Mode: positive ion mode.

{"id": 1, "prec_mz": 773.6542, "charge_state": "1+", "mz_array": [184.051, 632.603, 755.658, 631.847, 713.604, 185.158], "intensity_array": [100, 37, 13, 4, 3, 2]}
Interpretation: A weak lead: SM 39:1;O2, C44H89N2O6P, [M+H]+. A better scan would help confirm this. (p = 0.60). Retention 22.8 min.
Fragment ions: 184.051 = C12H8O2+•

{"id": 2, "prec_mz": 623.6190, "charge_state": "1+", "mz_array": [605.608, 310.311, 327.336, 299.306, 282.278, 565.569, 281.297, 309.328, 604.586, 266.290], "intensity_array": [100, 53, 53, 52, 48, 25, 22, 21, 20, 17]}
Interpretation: Reads as inorganic or metal-containing ion. A better scan would help confirm this. (p = 0.78). Retention 22.8 min.

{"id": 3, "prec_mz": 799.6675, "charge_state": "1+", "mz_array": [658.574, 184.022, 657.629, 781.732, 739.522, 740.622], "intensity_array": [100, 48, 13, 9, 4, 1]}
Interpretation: Composition C46H92N2O6P+; not identified further. A better scan would help confirm this. Retention 22.9 min.

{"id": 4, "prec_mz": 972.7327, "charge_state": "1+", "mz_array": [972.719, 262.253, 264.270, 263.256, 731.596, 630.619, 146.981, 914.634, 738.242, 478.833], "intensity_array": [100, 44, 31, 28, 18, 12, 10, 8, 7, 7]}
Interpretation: Likely the lipid Hex2Cer 42:2;O2 (C54H101NO13, [M+H]+). Retention 22.9 min.

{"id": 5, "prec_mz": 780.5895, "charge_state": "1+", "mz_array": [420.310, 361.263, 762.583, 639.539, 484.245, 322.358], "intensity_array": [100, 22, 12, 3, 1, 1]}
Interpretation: Composition C45H83NO7P+; not identified further. Likely class: Glycerophospholipids. A better scan would help confirm this. (p = 0.97). Retention 23.0 min.
Fragment ions: 762.583 = C45H81NO6P+; 420.310 = C25H42NO4+

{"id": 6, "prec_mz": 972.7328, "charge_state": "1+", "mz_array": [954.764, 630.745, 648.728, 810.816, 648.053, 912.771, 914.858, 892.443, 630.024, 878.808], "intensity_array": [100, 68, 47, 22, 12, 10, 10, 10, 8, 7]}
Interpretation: Tentative composition C54H102NO13+. A better scan would help confirm this. Retention 23.1 min.

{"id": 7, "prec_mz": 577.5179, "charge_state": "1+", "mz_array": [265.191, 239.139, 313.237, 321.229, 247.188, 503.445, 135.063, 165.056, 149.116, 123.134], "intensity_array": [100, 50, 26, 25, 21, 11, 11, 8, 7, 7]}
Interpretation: Composition C37H69O4+; not identified further. A better scan would help confirm this. Retention 23.2 min.

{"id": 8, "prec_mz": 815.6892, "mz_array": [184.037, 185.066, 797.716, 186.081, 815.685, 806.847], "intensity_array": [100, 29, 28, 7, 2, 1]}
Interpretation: A weak lead: SM 42:2;O2, C47H93N2O6P, [M+H]+. What was isolated is the M+2 isotope of that ion. (p = 0.57). Retention 23.2 min.

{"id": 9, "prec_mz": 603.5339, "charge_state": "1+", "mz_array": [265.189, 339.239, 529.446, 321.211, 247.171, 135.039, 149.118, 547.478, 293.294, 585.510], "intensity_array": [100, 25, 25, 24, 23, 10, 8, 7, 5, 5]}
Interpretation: Tentative composition C39H71O4+. Some main peaks are unassigned, so the spectrum may be mixed. Retention 23.2 min.

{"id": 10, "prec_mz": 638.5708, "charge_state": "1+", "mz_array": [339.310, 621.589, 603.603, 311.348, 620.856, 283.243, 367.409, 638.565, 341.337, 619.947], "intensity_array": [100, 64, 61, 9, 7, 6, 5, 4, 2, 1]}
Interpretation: Composition C39H76NO5+; not identified further. A better scan would help confirm this. Some main peaks are unassigned, so the spectrum may be mixed. Retention 23.2 min.

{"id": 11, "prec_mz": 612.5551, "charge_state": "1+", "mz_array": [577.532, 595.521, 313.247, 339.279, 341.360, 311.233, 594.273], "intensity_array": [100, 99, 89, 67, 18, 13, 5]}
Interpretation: Composition C37H74NO5+; not identified further. A better scan would help confirm this. Retention 23.3 min.

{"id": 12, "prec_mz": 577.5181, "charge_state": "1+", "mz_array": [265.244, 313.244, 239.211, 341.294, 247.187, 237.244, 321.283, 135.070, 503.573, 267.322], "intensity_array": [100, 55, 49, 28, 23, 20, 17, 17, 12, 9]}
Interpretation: Composition C37H69O4+; not identified further. A better scan would help confirm this. Retention 23.3 min.

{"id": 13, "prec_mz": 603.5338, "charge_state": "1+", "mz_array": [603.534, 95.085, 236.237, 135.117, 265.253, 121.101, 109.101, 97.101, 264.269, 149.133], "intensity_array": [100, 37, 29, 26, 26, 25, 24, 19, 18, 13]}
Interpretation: Likely formula C39H72O5 ([M+H-H2O]+, ion C39H71O4+). Likely class: Glycerolipids. (p = 0.87). Retention 23.4 min.
Fragment ions: 603.534 = C39H71O4+ precursor; 265.253 = C18H33O+; 149.133 = C11H17+; 135.117 = C10H15+; 121.101 = C9H13+; 109.101 = C8H13+; 97.101 = C7H13+; 95.085 = C7H11+

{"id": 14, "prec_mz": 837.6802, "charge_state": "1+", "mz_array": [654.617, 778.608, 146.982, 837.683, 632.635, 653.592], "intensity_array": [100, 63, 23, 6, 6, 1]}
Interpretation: Likely the lipid SM 42:1;O2 (C47H95N2O6P, [M+Na]+). (p = 0.83). Retention 23.5 min.
Fragment ions: 837.683 = C47H95N2NaO6P+ precursor; 778.608 = C44H86NNaO6P+; 632.635 = C42H82NO2+; 146.982 = C2H5NaO4P+

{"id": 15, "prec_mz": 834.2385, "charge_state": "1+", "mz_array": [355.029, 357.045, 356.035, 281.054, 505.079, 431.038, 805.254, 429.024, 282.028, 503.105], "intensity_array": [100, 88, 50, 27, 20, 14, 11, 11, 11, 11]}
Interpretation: Reads as siloxane background ion. A better scan would help confirm this. (p = 0.93). Retention 23.5 min.

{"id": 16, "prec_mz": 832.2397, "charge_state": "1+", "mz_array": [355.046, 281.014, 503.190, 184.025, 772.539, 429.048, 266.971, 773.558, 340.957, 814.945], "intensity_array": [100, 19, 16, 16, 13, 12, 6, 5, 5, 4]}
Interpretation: Reads as siloxane background ion. A better scan would help confirm this. (p = 0.93). Retention 23.6 min.

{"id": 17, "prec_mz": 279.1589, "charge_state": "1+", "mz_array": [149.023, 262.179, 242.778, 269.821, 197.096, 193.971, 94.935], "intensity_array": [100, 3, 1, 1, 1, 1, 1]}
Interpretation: Likely formula C16H22O4 ([M+H]+, ion C16H23O4+). Likely class: Benzene and substituted derivatives. (p = 0.85). Retention 23.6 min.
Fragment ions: 149.023 = C8H5O3+
Possible structures for C16H22O4 [M+H]+ (probability): Diisobutyl phthalate, CC(C)COC(=O)c1ccccc1C(=O)OCC(C)C 29%; Dibutyl phthalate, CCCCOC(=O)c1ccccc1C(=O)OCCCC 8%; Octyl hydrogen phthalate, CCCCCCCCOC(=O)c1ccccc1C(=O)O 6%; none of these 57%

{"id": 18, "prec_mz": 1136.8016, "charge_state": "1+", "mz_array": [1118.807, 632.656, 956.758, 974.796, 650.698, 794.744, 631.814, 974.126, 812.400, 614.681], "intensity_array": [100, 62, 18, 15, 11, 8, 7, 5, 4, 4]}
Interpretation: Tentative composition C60H114NO18+. Retention 23.7 min.

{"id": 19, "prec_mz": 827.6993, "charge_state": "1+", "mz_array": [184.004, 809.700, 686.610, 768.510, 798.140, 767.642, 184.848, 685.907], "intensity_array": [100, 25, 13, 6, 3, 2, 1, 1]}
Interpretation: Tentative composition C48H96N2O6P+. A better scan would help confirm this. Retention 23.7 min.

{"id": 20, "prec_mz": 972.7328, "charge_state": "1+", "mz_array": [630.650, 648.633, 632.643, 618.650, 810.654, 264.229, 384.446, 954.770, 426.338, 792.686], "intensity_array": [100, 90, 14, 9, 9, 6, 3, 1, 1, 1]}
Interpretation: Tentative composition C54H102NO13+. A better scan would help confirm this. Retention 23.7 min.

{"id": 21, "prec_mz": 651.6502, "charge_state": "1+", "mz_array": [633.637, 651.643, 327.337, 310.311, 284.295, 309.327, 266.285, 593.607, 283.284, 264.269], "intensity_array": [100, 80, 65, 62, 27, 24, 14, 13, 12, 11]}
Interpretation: Reads as inorganic or metal-containing ion. A better scan would help confirm this. (p = 0.78). Retention 23.8 min.

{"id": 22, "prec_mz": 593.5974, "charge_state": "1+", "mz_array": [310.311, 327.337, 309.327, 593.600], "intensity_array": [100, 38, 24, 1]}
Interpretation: [M+H]+ of C38H76N2O2; probably CCCCCCCCCCCCCCCCCC(=O)NCCNC(=O)CCCCCCCCCCCCCCCCC or a near isomer. Likely class: Fatty Acyls. (p = 0.75). Retention 23.9 min.
Fragment ions: 593.600 = C38H77N2O2+ precursor; 327.337 = C20H43N2O+; 310.311 = C20H40NO+; 309.327 = C20H41N2+
Possible structures for C38H76N2O2 [M+H]+ (probability): CCCCCCCCCCCCCCCCCC(=O)NCCNC(=O)CCCCCCCCCCCCCCCCC 75%; none of these 25%

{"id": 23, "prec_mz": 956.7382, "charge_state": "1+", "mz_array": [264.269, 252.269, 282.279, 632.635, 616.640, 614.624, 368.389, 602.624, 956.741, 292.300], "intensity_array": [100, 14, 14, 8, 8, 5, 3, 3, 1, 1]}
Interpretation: A weak lead: Hex2Cer 42:1;O2, C54H103NO13, [M+H-H2O]+. (p = 0.67). Retention 23.9 min.
Fragment ions: 956.741 = C54H102NO12+ precursor; 632.635 = C42H82NO2+; 616.640 = C42H82NO+; 614.624 = C42H80NO+; 282.279 = C18H36NO+; 264.269 = C18H34N+; 252.269 = C17H34N+

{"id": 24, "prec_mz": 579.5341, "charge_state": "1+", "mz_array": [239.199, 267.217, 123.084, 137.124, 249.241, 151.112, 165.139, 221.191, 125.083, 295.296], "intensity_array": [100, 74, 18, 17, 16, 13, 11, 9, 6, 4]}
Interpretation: Composition C37H71O4+; not identified further. A better scan would help confirm this. Retention 24.1 min.

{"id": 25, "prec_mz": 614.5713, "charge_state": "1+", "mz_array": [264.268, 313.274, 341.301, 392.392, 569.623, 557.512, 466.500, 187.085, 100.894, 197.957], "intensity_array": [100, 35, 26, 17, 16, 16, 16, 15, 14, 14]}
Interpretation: Tentative composition C37H76NO5+. Retention 24.1 min.

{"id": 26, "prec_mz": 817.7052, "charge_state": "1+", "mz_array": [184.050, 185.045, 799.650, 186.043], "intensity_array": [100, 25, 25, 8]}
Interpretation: A weak lead: SM 42:1;O2, C47H95N2O6P, [M+H]+. What was isolated is the M+2 isotope of that ion. (p = 0.64). Retention 24.1 min.

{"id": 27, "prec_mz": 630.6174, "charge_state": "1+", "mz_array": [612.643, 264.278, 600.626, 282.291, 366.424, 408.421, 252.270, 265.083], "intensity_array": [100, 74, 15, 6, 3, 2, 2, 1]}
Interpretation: Composition C42H80NO2+; not identified further. A better scan would help confirm this. Some main peaks are unassigned, so the spectrum may be mixed. Retention 24.3 min.

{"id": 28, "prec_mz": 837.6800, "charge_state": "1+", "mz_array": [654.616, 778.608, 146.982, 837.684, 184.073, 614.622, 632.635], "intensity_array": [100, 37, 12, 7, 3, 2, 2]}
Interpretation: Likely the lipid SM 42:1;O2 (C47H95N2O6P, [M+Na]+). (p = 0.83). Retention 24.3 min.
Fragment ions: 837.684 = C47H95N2NaO6P+ precursor; 778.608 = C44H86NNaO6P+; 146.982 = C2H5NaO4P+

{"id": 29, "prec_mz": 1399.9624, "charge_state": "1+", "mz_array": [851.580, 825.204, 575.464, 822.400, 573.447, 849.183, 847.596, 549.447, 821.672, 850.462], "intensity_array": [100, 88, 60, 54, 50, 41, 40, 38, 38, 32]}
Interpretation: Tentative composition C77H141O17P2+. This ion alone may not settle the call. Some main peaks are unassigned, so the spectrum may be mixed. Retention 24.6 min.

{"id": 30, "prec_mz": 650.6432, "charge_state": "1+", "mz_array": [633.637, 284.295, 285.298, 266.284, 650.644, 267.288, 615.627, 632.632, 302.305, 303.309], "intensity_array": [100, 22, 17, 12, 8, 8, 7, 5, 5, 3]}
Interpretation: Composition C42H84NO3+; not identified further. Retention 24.7 min.

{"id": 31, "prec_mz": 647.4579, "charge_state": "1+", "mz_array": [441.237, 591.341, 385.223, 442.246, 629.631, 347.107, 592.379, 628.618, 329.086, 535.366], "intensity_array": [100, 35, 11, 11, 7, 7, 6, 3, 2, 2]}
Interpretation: Composition C42H64O3P+; not identified further. A better scan would help confirm this. Retention 24.7 min.

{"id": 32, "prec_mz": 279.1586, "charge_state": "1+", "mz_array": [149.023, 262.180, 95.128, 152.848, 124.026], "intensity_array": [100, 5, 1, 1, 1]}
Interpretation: Likely formula C16H22O4 ([M+H]+, ion C16H23O4+). Likely class: Benzene and substituted derivatives. (p = 0.77). Retention 24.8 min.
Fragment ions: 149.023 = C8H5O3+
Possible structures for C16H22O4 [M+H]+ (probability): Diisobutyl phthalate, CC(C)COC(=O)c1ccccc1C(=O)OCC(C)C 27%; Dibutyl phthalate, CCCCOC(=O)c1ccccc1C(=O)OCCCC 8%; Octyl hydrogen phthalate, CCCCCCCCOC(=O)c1ccccc1C(=O)O 7%; none of these 58%

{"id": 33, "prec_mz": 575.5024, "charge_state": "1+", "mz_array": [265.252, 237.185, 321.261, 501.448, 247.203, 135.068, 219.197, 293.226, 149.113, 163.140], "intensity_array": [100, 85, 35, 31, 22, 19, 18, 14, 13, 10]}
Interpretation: Tentative composition C37H67O4+. (p = 0.56). Retention 24.8 min.
Fragment ions: 293.226 = C22H29+; 265.252 = C18H33O+; 237.185 = C15H25O2+

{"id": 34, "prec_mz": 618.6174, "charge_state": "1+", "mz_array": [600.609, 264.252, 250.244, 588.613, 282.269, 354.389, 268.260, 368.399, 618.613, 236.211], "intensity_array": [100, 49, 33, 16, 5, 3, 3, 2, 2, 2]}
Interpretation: Likely formula C41H81NO3 ([M+H-H2O]+, ion C41H80NO2+). Likely class: Sphingolipids. A better scan would help confirm this. (p = 0.92). Retention 24.8 min.
Fragment ions: 618.613 = C41H80NO2+ precursor; 600.609 = C41H78NO+

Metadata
Organism: Homo sapiens
Mass spectrometer: LTQ Orbitrap Velos
Study design: Lipidomics of human cell lines to see how Zika virus infection changes host lipids, especially sphingolipids. Huh7 cells were mock or Zika infected for 24 and 48 h, HEK293T cells expressed ZIKV NS4B versus empty vector, and Huh7 cells were treated with sphingolipid synthesis inhibitors versus vehicle.
Sample metadata: treatment: mock infection; method: positive ion mode lipidomics, LC-MS/MS; time: 24 h post infection; material: cultured cells (lipid extract); strain: Huh7 cell line
Dataset: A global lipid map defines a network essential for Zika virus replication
Tags: lipidomics, Zika virus
